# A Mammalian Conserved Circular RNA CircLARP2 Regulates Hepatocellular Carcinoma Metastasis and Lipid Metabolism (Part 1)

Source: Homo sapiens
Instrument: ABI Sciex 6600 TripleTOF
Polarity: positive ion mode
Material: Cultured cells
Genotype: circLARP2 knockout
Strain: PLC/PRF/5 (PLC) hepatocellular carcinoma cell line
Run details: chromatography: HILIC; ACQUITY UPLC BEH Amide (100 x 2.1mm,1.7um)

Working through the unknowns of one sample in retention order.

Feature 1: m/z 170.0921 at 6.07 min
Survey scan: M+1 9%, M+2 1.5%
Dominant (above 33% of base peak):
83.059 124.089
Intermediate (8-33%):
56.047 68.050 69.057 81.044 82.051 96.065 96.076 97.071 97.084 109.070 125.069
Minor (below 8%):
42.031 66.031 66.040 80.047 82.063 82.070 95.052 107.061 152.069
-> Ion formula C7H12N3O2+; adduct and structure open. This ion alone may not settle the call.

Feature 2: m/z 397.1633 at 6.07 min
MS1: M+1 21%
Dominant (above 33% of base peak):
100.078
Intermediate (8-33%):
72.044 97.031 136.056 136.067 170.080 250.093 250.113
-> Ion formula C16H25N6O4S+; adduct and structure open. Much of the strong signal is not assigned to this ion.

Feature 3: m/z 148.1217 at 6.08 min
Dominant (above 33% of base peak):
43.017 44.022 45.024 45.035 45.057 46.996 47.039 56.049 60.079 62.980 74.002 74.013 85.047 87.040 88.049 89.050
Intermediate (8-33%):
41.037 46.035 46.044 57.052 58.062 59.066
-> No confident formula. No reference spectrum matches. The spectrum may be mixed.

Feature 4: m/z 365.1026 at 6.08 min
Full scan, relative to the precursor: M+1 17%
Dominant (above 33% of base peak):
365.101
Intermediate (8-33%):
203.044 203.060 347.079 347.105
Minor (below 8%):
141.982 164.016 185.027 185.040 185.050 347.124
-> Ion formula C12H22NaO11+; adduct and structure open. A better scan would help confirm this.

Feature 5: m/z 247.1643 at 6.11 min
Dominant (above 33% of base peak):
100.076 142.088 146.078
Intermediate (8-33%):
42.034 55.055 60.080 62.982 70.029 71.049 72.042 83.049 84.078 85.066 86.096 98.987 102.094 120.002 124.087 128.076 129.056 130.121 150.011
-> Tentative composition C11H23N2O4+. A better scan would help confirm this.
Peaks:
  42.034 = C2H4N+
  55.055 = C4H7+
  60.080 = C3H10N+
  70.029 = C3H4NO+
  71.049 = C4H7O+
  83.049 = C5H7O+
  86.096 = C5H12N+
  100.076 = C5H10NO+
  130.121 = C7H16NO+

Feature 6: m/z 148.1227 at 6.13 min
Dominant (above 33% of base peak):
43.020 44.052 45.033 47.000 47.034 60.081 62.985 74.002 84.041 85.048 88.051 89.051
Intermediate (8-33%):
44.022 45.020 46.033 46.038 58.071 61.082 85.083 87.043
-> No confident formula. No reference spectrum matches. The spectrum may be mixed.

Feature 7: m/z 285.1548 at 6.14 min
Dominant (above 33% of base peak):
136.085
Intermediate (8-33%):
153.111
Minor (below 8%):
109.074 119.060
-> Formula candidates: C12H21N4O4+, score 0.13. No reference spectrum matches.

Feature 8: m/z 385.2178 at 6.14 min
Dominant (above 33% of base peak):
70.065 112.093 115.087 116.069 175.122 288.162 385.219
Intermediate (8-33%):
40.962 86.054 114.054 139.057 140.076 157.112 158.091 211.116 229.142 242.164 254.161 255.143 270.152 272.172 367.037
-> Fragments with one fitting formula: 115.087 C5H11N2O+, 70.065 C4H8N+. No confident formula. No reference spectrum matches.

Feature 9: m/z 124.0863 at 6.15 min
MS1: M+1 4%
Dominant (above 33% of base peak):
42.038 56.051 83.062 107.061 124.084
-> Ion formula C6H10N3+; adduct and structure open. A better scan would help confirm this.

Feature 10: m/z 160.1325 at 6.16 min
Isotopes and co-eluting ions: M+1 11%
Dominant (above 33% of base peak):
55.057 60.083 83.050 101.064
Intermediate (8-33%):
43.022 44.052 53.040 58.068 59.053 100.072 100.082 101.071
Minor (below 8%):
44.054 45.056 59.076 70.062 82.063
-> Ion formula C8H18NO2+; adduct and structure open. A better scan would help confirm this. Much of the strong signal is not assigned to this ion.

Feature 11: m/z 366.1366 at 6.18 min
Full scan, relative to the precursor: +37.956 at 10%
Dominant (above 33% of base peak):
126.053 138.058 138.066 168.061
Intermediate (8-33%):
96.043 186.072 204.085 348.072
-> Tentative composition C14H24NO10+. A better scan would help confirm this.

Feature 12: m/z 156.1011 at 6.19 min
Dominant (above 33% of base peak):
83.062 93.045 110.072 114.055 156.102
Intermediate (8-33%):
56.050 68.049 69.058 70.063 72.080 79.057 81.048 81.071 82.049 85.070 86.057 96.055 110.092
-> Losses from the precursor: C3H6 to 114.055. Fragments with one fitting formula: 114.055 C5H8NO2+, 81.071 C6H9+, 72.080 C4H10N+, 68.049 C4H6N+, 56.050 C3H6N+. No confident formula. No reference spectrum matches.

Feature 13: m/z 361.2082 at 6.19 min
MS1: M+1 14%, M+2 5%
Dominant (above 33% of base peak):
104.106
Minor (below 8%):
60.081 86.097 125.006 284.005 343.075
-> Fragments with one fitting formula: 104.106 C5H14NO+, 60.081 C3H10N+. Formula candidates: C15H29N4O6+, score 0.13. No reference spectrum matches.

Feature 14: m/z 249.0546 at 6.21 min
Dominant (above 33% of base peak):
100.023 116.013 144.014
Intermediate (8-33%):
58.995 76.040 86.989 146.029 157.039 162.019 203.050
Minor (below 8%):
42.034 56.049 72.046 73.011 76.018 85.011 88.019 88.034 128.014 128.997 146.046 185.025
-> C8H13N2O5S+; most likely C8H12N2O5S as [M+H]+. No structure assigned.

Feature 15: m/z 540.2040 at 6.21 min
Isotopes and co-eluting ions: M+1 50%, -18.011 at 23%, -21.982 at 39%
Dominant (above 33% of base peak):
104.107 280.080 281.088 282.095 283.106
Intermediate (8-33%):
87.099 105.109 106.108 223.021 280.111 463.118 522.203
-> Fragments with one fitting formula: 104.107 C5H14NO+. No confident formula. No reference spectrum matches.
